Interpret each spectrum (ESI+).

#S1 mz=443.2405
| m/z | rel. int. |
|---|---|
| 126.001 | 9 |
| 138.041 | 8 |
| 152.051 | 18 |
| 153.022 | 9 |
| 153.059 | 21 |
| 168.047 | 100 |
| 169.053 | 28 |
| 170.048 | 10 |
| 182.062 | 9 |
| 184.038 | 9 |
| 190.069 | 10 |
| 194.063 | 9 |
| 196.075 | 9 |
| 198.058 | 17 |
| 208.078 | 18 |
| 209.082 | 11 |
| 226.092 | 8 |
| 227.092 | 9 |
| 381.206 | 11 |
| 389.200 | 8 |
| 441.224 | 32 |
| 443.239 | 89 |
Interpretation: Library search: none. No confident formula. Retention 6.5 min.

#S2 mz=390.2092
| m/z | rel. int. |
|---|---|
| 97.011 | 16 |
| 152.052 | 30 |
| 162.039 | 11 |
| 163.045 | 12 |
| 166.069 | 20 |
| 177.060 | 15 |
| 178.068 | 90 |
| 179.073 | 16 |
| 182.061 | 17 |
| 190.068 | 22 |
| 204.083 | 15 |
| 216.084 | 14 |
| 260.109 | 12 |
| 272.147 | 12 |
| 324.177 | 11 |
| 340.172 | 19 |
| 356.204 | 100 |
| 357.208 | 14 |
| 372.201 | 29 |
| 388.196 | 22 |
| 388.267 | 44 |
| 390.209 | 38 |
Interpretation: Tentative composition C22H32NO3S+. (p = 0.52). Retention 6.4 min.
Annotated peaks: 97.011 C5H5S+; 163.045 C9H9NS+•; 177.060 C10H11NS+•; 178.068 C10H12NS+; 182.061 C12H8NO+; 190.068 C11H12NS+; 204.083 C12H14NS+ loss of C10H18O3; 216.084 C13H14NS+ loss of C9H18O3; 260.109 C15H18NOS+ loss of C7H14O2; 272.147 C17H22NS+ loss of C5H10O3; 324.177 C21H26NS+ loss of CH6O3; 340.172 C21H26NOS+ loss of CH6O2; 372.201 C22H30NO2S+ loss of H2O; 390.209 precursor

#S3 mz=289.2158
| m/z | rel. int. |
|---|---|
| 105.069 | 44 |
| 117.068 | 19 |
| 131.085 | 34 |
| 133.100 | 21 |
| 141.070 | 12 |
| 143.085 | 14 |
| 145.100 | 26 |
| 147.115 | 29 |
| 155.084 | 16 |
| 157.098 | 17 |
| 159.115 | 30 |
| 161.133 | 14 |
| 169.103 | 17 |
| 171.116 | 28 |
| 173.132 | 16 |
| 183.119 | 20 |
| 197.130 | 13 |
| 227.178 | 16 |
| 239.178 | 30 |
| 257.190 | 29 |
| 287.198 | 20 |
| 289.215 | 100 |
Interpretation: Composition C19H29O2+; not identified further. Retention 6.4 min.

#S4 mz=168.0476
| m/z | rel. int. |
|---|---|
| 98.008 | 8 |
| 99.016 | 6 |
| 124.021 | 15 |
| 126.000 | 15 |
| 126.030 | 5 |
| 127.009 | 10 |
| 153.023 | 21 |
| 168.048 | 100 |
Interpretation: Tentative composition C8H10NOS+. This spectrum alone may not be enough to confirm it. Retention 6.1 min.

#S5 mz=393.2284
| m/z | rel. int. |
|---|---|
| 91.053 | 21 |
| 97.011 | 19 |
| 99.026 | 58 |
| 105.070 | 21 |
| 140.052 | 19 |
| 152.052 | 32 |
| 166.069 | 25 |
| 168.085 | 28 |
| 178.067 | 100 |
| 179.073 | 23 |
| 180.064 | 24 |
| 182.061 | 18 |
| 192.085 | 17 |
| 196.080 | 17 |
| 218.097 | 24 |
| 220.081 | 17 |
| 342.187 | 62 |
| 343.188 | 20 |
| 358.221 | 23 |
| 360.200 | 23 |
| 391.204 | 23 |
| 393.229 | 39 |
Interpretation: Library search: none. No confident formula. By mass alone: 105.070 C8H9+, 91.053 C7H7+. Possible markers: 91.053 (benzyl or tropylium). Retention 6.1 min.

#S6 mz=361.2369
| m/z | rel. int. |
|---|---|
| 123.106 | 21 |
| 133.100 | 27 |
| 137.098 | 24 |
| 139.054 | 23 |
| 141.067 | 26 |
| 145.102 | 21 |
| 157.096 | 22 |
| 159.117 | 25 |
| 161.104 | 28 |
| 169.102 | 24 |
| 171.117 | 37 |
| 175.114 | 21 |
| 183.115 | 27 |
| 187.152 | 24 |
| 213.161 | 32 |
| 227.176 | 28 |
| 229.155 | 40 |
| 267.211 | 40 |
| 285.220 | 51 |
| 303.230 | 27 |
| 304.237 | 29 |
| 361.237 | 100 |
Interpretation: Composition C22H33O4+; not identified further. Retention 6.1 min.

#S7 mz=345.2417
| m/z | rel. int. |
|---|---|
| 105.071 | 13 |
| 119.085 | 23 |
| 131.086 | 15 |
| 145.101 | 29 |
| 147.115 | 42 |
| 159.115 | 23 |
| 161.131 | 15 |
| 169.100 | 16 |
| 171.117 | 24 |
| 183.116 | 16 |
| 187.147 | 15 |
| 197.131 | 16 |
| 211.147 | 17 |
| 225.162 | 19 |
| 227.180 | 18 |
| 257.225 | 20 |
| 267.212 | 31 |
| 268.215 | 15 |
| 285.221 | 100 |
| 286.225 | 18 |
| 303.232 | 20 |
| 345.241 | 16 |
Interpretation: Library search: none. No confident formula. Losses from the precursor: C2H4O2 to 285.221. By mass alone: 171.117 C13H15+, 145.101 C11H13+, 131.086 C10H11+, 119.085 C9H11+, 105.071 C8H9+. Retention 5.9 min.

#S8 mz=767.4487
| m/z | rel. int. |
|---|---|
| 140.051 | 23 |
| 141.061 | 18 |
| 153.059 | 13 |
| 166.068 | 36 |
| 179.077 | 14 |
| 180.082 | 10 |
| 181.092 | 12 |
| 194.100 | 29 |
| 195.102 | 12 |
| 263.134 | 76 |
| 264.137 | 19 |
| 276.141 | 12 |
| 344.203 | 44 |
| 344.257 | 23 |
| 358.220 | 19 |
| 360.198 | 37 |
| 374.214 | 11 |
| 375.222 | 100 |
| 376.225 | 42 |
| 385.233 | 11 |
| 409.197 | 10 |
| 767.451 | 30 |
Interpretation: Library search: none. No confident formula. Retention 5.9 min.

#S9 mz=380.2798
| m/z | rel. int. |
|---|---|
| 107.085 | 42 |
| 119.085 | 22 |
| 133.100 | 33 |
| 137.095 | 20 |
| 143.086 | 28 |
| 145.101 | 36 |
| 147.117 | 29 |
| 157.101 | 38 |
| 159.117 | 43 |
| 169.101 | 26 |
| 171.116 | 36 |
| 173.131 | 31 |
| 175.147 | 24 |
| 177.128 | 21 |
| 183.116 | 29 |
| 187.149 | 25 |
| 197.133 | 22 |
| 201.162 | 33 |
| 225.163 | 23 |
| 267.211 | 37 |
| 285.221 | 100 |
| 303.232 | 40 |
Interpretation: Tentative composition C22H38NO4+. (p = 0.86). Retention 5.9 min.
Annotated peaks: 107.085 C8H11+; 119.085 C9H11+; 133.100 C10H13+; 137.095 C9H13O+; 143.086 C11H11+; 145.101 C11H13+; 147.117 C11H15+; 157.101 C12H13+; 159.117 C12H15+; 169.101 C13H13+; 171.116 C13H15+; 175.147 C13H19+; 177.128 C12H17O+; 183.116 C14H15+ loss of C8H23NO4; 187.149 C14H19+ loss of C8H19NO4; 197.133 C15H17+ loss of C7H21NO4; 201.162 C15H21+ loss of C7H17NO4; 267.211 C20H27+ loss of C2H11NO4; 285.221 C20H29O+ loss of C2H9NO3; 303.232 C20H31O2+ loss of C2H7NO2

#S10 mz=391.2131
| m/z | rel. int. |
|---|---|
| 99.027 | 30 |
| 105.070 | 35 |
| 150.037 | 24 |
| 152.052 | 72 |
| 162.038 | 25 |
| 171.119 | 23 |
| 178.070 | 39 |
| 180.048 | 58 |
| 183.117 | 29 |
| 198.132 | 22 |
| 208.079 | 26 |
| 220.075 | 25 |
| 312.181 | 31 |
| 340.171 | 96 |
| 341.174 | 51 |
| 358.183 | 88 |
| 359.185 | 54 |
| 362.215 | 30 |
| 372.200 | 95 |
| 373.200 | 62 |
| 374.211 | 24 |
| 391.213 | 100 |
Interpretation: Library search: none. No confident formula. Losses from the precursor: H2O to 373.200, CH4O to 359.185. By mass alone: 105.070 C8H9+. Retention 5.9 min.

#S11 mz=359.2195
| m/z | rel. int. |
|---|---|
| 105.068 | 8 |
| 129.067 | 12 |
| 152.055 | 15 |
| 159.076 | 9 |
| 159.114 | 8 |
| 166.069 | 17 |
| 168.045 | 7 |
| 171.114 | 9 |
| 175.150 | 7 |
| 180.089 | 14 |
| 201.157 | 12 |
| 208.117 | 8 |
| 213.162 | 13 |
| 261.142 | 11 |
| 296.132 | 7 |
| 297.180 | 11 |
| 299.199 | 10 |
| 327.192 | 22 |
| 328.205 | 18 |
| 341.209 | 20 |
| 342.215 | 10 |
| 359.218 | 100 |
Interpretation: Tentative composition C20H32NaO4+. Retention 5.8 min.

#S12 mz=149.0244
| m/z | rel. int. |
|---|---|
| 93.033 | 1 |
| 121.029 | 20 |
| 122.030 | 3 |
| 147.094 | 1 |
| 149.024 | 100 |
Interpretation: Tentative composition C8H5O3+. (p = 0.89). Retention 6.2 min.
Annotated peaks: 93.033 C6H5O+ loss of C2O2; 121.029 C7H5O2+ loss of CO; 149.024 precursor

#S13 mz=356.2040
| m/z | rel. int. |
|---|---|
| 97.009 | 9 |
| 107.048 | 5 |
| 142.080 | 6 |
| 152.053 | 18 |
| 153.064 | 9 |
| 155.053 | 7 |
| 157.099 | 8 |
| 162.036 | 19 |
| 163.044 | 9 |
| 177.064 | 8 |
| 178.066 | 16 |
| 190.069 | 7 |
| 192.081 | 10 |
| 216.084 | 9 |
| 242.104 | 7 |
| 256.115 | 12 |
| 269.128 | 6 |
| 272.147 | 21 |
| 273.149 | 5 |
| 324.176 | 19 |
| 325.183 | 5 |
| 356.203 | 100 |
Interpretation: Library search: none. Ranked ion formulas (unconfirmed): C22H30NOS+, score 0.34. Losses from the precursor: CH4O to 324.176. Retention 6.3 min.

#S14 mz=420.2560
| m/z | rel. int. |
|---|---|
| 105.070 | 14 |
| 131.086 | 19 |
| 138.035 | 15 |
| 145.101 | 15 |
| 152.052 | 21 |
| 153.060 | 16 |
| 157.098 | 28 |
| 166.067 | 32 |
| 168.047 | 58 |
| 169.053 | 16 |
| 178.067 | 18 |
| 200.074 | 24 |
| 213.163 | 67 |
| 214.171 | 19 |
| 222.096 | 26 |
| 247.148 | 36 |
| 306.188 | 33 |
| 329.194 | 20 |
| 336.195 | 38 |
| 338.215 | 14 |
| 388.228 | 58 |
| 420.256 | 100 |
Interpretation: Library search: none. No confident formula. Losses from the precursor: CH4O to 388.228, C3H9NO2 to 329.194. By mass alone: 145.101 C11H13+, 131.086 C10H11+, 105.070 C8H9+. Retention 6.3 min.

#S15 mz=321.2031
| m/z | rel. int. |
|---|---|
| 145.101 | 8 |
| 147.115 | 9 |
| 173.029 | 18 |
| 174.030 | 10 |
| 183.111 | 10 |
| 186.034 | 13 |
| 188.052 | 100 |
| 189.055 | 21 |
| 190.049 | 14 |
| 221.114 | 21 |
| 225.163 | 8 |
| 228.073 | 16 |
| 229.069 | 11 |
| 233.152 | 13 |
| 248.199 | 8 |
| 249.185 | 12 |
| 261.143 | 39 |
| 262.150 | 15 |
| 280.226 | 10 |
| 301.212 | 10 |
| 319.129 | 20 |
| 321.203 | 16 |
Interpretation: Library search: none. No confident formula. Retention 6.2 min.

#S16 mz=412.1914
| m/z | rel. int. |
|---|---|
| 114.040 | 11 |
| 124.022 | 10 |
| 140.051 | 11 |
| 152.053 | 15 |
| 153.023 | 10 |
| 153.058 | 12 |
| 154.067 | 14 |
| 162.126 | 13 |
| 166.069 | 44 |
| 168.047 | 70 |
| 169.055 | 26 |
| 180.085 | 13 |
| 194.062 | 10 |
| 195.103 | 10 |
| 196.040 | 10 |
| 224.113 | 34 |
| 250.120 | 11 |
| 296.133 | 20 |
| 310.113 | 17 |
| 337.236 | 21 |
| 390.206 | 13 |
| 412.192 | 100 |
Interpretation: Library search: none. No confident formula. Retention 6.4 min.

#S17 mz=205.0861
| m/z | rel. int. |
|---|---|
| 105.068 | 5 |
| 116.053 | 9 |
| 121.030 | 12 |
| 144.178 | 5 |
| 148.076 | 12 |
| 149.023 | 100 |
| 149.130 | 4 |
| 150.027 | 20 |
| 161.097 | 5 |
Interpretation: Likely formula C12H12O3 ([M+H]+, ion C12H13O3+). (p = 0.81). Retention 6.2 min.
Annotated peaks: 149.023 C8H5O3+ loss of C4H8; 161.097 C11H13O+ loss of CO2

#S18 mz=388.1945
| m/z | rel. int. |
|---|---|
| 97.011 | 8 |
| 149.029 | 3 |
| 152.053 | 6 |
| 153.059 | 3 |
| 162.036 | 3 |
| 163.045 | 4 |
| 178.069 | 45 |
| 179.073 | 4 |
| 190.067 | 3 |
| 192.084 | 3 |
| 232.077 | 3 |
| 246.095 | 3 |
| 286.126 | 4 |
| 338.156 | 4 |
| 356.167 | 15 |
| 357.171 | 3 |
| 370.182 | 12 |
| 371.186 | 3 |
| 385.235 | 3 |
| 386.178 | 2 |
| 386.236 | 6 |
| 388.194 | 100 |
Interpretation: Tentative composition C22H30NO3S+. (p = 0.59). Retention 6.1 min.
Annotated peaks: 97.011 C5H5S+; 162.036 C9H8NS+; 178.069 C10H12NS+; 190.067 C11H12NS+ loss of C11H18O3; 192.084 C11H14NS+ loss of C11H16O3; 246.095 C14H16NOS+ loss of C8H14O2; 286.126 C17H20NOS+ loss of C5H10O2; 338.156 C21H24NOS+ loss of CH6O2; 356.167 C21H26NO2S+ loss of CH4O; 370.182 C22H28NO2S+ loss of H2O; 388.194 precursor

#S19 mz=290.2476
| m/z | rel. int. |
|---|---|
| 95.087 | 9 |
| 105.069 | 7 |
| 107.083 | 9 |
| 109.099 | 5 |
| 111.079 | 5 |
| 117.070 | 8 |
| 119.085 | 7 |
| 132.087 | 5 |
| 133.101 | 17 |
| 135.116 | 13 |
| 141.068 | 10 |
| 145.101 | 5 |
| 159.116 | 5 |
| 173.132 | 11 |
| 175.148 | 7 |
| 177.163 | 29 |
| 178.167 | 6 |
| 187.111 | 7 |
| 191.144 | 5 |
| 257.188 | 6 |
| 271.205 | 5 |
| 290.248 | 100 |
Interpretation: Tentative composition C19H32NO+. Retention 5.8 min.

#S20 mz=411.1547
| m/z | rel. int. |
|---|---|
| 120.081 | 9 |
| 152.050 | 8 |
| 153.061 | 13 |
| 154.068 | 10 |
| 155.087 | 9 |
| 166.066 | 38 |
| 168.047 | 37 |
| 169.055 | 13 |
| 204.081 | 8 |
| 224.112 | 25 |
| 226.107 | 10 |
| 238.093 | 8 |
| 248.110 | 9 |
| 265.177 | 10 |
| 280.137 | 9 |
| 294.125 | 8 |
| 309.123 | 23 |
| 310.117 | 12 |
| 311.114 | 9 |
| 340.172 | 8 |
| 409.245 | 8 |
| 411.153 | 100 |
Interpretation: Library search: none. No confident formula. By mass alone: 120.081 C8H10N+. Possible markers: 120.081 (phenylalanine immonium). Retention 6.4 min.

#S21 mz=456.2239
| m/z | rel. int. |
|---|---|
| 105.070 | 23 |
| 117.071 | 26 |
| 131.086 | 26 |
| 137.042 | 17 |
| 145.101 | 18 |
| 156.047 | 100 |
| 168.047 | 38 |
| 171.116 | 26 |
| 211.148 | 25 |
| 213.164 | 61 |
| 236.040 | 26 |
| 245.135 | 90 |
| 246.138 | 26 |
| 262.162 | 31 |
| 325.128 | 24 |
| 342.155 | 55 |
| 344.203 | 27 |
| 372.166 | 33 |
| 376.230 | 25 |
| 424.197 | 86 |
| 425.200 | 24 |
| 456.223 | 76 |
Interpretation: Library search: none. No confident formula. Losses from the precursor: CH4O to 424.197. By mass alone: 171.116 C13H15+, 145.101 C11H13+, 131.086 C10H11+, 117.071 C9H9+, 105.070 C8H9+. Retention 6.0 min.

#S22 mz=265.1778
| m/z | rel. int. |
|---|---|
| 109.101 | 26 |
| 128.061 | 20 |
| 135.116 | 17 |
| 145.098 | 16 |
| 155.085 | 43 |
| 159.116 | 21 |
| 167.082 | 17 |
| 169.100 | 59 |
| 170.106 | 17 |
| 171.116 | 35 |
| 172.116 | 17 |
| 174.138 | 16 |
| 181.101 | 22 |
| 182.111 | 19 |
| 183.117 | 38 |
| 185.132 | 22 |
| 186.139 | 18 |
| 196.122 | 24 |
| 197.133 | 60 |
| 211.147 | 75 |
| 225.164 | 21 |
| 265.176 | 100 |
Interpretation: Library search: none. No confident formula. By mass alone: 159.116 C12H15+, 135.116 C10H15+, 109.101 C8H13+. Retention 5.9 min.

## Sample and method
Source: Cyanobacteria
Instrument: maXis
Data set: Cyanobacteria Plate 32 33 34
